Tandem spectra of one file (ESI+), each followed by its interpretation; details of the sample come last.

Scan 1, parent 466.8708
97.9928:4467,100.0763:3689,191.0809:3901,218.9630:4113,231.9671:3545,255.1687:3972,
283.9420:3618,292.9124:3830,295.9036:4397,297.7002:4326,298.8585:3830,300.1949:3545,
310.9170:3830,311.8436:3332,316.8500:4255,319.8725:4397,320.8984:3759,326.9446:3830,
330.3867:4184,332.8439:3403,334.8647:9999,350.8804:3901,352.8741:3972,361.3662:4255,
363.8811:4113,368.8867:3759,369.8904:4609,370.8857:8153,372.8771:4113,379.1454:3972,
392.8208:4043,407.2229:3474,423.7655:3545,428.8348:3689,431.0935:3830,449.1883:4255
Reads as inorganic or metal-containing ion. Estimated probability 0.65. tR 3.5 min.

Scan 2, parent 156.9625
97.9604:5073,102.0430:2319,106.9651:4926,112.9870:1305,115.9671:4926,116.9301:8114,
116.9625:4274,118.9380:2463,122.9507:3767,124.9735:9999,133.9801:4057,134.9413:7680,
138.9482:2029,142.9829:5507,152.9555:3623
Reads as inorganic or metal-containing ion. Estimated probability 0.65. tR 3.7 min.

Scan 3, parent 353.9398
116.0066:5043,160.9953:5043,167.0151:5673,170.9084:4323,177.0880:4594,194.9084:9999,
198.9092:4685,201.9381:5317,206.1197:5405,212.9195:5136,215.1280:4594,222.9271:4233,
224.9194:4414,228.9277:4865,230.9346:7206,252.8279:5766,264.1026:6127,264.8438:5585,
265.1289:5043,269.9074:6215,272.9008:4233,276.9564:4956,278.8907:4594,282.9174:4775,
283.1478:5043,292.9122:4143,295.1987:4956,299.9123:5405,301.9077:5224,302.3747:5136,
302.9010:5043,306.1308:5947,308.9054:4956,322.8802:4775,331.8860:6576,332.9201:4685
Reads as inorganic or metal-containing ion. Estimated probability 0.65. tR 3.6 min.

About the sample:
Organism: Homo sapiens
Acquired on: maXis
Preparation in this study: Mucus samples analysed by UPLC-MS/MS on a maXis QTOF instrument.
Material: lung mucus (sputum)
Project: CF sinusitis samples
